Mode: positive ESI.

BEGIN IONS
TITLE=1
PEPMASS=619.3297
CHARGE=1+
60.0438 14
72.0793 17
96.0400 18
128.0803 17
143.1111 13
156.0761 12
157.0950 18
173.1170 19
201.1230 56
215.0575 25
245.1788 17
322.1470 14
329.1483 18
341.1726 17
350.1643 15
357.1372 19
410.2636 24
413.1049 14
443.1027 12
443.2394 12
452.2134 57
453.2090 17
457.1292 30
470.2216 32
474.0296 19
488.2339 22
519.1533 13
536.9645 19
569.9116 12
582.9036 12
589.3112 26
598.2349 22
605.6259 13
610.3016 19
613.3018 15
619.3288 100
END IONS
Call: By mass alone: 173.1170 C9H17O3+, 156.0761 C6H10N3O2+, 60.0438 C2H6NO+. No formula scored well. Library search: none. tR 15.3 min.

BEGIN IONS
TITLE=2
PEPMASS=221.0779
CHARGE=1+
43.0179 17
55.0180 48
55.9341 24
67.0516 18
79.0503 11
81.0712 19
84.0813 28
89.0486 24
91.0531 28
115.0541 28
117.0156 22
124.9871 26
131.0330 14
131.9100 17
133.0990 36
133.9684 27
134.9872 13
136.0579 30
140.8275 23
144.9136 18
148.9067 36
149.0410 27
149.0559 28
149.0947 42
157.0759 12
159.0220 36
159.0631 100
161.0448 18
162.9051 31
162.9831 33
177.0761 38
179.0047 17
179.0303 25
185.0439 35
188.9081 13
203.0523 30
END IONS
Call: Losses from the precursor: C3H6 to 179.0303. By mass alone: 157.0759 C10H9N2+, 55.0180 C3H3O+, 43.0179 C2H3O+. No formula scored well. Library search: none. tR 15.3 min.

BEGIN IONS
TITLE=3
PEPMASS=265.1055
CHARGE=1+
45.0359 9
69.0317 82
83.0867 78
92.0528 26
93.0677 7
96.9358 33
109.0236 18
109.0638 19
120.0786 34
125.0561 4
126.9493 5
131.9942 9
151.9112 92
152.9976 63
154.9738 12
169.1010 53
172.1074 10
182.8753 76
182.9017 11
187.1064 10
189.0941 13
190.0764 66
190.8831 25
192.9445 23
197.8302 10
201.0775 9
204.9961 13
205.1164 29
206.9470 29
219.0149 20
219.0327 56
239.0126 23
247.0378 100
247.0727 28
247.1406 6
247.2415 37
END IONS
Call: By mass alone: 172.1074 C7H14N3O2+. No formula scored well. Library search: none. tR 15.4 min.

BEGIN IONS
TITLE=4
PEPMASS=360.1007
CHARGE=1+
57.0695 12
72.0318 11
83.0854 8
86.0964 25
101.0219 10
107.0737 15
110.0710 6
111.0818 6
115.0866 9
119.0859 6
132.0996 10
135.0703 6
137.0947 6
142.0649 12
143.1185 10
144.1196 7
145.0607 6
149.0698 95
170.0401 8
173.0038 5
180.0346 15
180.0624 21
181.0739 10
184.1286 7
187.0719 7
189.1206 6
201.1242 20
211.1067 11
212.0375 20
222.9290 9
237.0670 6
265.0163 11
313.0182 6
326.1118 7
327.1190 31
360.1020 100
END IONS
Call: Peaks explained: 212.0375 C9H10NO3S+, 149.0698 C8H9N2O+, 142.0649 C10H8N+, 86.0964 C5H12N+. Best ion formula, uncertain: C17H18N3O4S+. Confidence 0.56. tR 15.5 min.
Chance of each structure for C17H17N3O4S [M+H]+: Omeprazole sulfide 5-carboxylic acid, COc1ccc2nc(SCc3ncc(C(=O)O)c(OC)c3C)[nH]c2c1: 0.45 | other: 0.55

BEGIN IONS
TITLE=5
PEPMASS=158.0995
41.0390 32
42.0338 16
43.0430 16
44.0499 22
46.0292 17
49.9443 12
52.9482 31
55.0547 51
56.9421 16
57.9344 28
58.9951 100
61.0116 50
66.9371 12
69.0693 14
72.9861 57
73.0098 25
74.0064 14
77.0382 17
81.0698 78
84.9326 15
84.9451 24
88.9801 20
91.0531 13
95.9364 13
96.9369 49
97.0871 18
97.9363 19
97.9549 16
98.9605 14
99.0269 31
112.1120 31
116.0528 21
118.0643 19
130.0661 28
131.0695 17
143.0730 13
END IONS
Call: Losses from the precursor: C3H6 to 116.0528, C3H9N to 99.0269. Best ion formula, uncertain: C8H16NS+. tR 15.6 min.

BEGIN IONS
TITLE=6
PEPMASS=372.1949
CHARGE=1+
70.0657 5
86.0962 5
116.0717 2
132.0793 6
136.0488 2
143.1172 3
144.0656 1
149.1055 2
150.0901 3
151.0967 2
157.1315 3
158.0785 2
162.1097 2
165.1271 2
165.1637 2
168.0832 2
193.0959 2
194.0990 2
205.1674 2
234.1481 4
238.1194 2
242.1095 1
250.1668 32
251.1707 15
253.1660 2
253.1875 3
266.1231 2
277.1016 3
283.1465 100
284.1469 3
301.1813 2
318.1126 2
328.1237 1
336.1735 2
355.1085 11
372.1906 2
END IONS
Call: Candidate ion formulas, none certain: C17H30N3O4S+ (72% of fragment height). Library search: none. tR 15.6 min.

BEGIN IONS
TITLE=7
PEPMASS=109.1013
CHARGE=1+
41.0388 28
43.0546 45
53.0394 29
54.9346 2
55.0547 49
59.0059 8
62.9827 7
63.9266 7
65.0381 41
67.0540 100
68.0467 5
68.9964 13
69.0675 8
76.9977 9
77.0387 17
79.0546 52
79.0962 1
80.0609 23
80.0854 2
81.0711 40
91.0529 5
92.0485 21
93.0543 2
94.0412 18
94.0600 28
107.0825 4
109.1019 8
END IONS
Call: Losses from the precursor: C3H6 to 67.0540, C4H8 to 53.0394, C5H8 to 41.0388. Best ion formula, uncertain: C8H13+. This spectrum alone may not be enough to confirm it. Confidence 0.84. tR 15.6 min.

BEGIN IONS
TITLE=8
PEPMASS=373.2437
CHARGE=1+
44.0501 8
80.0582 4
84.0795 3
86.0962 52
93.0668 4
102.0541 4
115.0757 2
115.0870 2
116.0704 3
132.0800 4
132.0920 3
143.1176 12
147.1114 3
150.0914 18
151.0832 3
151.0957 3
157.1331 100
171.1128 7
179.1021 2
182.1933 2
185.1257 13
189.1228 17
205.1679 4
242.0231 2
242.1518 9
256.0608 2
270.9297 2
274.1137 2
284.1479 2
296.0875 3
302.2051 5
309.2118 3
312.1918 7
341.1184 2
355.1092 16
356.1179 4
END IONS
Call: Best ion formula, uncertain: C17H33N4O5+. Confidence 0.59. tR 15.7 min.

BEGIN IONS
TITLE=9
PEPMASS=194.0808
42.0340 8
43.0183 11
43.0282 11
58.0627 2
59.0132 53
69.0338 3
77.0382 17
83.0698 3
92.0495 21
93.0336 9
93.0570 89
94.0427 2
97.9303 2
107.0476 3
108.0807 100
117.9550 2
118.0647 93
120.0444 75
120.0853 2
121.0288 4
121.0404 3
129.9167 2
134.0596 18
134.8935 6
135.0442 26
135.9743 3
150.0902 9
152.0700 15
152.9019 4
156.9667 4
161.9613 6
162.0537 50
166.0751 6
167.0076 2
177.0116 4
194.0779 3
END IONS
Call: Losses from the precursor: CH4O to 162.0537, C2H2O to 152.0700, C2H4O2 to 134.0596, C3H2O3 to 108.0807. [M+H]+ of C10H11NO3; best candidate, uncertain: methyl 4-acetamidobenzoate, COC(=O)c1ccc(NC(C)=O)cc1. Likely class: Benzene and substituted derivatives. Confidence 0.68. tR 15.7 min.
Chance of each structure for C10H11NO3 [M+H]+: methyl 4-acetamidobenzoate, COC(=O)c1ccc(NC(C)=O)cc1: 0.68 | other: 0.32

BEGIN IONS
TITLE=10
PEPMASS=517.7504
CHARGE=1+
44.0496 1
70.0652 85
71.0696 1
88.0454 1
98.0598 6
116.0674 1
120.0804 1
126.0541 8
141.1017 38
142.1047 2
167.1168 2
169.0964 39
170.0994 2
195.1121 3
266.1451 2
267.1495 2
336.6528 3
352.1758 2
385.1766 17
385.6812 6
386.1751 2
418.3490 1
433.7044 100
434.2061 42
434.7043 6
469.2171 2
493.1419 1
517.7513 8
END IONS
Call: By mass alone: 98.0598 C5H8NO+, 70.0652 C4H8N+. No formula scored well. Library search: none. tR 15.7 min.

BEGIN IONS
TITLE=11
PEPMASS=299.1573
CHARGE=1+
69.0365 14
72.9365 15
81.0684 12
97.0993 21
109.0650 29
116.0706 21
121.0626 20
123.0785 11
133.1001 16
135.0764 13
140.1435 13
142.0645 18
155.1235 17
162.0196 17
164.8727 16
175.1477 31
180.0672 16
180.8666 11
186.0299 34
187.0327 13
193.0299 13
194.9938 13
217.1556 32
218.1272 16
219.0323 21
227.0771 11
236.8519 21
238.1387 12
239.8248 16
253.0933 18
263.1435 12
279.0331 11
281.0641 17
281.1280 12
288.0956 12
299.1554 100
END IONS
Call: By mass alone: 142.0645 C10H8N+, 140.1435 C9H18N+, 116.0706 C5H10NO2+. No formula scored well. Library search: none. tR 15.9 min.

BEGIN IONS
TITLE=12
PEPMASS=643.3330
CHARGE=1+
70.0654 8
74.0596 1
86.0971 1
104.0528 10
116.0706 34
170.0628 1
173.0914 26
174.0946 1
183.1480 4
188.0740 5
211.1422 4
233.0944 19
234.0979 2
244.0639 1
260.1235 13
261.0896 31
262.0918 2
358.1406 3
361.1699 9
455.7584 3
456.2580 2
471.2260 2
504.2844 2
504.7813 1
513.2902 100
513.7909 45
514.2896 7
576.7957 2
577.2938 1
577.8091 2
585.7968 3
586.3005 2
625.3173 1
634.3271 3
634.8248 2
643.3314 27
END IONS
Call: By mass alone: 173.0914 C7H13N2O3+, 116.0706 C5H10NO2+, 70.0654 C4H8N+. No formula scored well. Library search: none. tR 16.2 min.

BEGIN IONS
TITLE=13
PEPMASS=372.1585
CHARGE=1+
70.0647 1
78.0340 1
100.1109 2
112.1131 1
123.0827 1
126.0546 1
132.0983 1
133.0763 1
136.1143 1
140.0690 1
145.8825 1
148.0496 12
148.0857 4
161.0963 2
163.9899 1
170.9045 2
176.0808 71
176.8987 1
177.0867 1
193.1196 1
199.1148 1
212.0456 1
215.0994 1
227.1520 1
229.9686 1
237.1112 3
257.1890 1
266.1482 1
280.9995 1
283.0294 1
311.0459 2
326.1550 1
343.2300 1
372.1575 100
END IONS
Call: Candidate ion formulas, none certain: C16H26N3O5S+ (57% of fragment height). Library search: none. tR 16.3 min.

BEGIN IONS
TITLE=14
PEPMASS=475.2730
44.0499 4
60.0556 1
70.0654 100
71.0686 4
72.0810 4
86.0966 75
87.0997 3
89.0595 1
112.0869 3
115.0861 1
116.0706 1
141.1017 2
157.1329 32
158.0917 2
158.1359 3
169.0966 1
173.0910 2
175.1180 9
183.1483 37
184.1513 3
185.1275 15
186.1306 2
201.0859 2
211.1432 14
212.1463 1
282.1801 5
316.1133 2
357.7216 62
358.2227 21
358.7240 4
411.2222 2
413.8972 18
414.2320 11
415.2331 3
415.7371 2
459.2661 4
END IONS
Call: By mass alone: 86.0966 C5H12N+, 70.0654 C4H8N+. No formula scored well. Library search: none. tR 16.4 min.

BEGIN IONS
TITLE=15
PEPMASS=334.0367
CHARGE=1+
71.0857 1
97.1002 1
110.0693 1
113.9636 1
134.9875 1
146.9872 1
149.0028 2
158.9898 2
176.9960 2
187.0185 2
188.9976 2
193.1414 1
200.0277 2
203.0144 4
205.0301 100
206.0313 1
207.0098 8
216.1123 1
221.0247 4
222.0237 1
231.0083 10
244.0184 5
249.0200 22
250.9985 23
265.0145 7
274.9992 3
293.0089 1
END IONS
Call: Probably not a sample metabolite as such: iron adduct ion, FeC14H16NO5+. Confidence 0.60. tR 16.6 min.

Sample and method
Organism or sample type: Homo sapiens
Mass spectrometer: 6545 Q-TOF LC/MS
Dataset: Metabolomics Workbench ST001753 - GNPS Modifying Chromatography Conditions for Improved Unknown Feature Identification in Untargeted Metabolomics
Keywords: GNPS
